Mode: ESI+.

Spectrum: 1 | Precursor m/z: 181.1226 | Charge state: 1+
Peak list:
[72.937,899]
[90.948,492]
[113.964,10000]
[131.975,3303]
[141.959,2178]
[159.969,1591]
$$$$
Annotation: Best ion formula, uncertain: C11H17O2+. The call may need more than this one scan. Some main peaks are unassigned, so the spectrum may be mixed. It comes off at 1.8 min.

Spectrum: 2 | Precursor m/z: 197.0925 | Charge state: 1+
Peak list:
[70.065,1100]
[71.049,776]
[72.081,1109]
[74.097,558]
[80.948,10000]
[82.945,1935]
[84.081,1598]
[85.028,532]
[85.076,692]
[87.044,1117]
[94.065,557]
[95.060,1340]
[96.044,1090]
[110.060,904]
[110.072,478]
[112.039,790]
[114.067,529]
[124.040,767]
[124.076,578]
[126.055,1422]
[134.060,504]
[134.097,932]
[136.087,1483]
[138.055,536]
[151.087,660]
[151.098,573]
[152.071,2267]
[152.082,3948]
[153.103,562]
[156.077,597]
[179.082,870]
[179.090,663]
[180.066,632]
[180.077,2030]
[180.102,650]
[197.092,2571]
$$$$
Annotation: Best ion formula, uncertain: C9H13N2O3+. This ion alone may not settle the call. It comes off at 0.3 min.

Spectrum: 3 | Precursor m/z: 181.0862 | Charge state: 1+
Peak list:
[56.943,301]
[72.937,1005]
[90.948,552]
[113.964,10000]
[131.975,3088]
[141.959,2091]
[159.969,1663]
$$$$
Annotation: Best ion formula, uncertain: C10H13O3+. Some main peaks are unassigned, so the spectrum may be mixed. It comes off at 1.4 min.

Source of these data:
Organism or sample type: Mus musculus
Mass spectrometer: Q Exactive
This injection: treatment: mono-colonized with Paraprevotella clara; material: feces
Title: Mono-Colonized GF Reporter Mice
MassIVE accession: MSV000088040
